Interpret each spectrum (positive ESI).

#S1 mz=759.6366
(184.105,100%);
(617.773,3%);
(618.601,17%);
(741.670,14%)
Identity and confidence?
Ion formula C43H88N2O6P+; adduct and structure open. A better scan would help confirm this. Much of the strong signal is not assigned to this ion. Retention 21.9 min.

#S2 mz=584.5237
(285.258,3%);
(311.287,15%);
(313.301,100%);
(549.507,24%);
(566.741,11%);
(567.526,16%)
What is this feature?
Ion formula probably C35H70NO5+. A better scan would help confirm this. Much of the strong signal is not assigned to this ion. Retention 22.2 min.

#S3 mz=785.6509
(184.015,100%) = C7H7NO3P+;
(185.022,9%);
(602.532,9%);
(603.600,4%);
(725.582,8%) = C43H82O6P+ loss of C2H8N2;
(726.511,67%);
(727.484,31%);
(767.657,7%);
(768.649,13%)
Best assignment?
Ion formula probably C45H90N2O6P+. Confidence 0.72. Retention 21.9 min.

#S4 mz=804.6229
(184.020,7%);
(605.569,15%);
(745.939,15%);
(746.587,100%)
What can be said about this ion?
Ion formula probably C46H88NNaO6P+. This ion alone may not settle the call. Retention 22.3 min.

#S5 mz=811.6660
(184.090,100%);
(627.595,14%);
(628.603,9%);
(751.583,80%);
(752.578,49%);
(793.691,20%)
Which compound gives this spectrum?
Ion formula probably C47H92N2O6P+. A better scan would help confirm this. Retention 22.1 min.

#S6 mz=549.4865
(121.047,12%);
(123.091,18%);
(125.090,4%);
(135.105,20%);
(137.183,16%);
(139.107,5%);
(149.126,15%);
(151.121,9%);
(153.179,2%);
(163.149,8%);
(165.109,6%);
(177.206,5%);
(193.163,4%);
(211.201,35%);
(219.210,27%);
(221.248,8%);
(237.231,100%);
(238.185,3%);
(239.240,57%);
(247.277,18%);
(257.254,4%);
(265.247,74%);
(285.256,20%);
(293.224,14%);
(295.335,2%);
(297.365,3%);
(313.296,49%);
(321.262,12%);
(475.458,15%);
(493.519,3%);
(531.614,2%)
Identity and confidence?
Ion formula C35H65O4+; adduct and structure open. A better scan would help confirm this. Much of the strong signal is not assigned to this ion. Retention 22.0 min.

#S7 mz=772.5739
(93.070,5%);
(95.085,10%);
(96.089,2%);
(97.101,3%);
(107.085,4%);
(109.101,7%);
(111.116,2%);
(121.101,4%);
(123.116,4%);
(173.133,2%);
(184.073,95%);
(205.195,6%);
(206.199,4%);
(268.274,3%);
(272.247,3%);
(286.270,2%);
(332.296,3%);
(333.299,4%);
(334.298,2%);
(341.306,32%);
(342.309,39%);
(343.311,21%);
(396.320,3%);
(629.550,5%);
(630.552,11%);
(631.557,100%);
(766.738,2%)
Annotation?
Ion formula probably C43H81NO8P+. What was isolated is the M+2 isotope of that ion. Confidence 0.89. Retention 22.0 min.

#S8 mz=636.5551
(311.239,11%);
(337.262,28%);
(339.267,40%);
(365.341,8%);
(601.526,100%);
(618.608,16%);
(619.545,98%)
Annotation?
Ion formula probably C39H74NO5+. Retention 22.4 min.

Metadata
Sample origin: Homo sapiens
Acquired on: LTQ Orbitrap Velos
Sample: time: 48 h post infection; treatment: mock infection; strain: Huh7 cell line; method: positive ion mode lipidomics, LC-MS/MS; material: cultured cells (lipid extract)
Dataset: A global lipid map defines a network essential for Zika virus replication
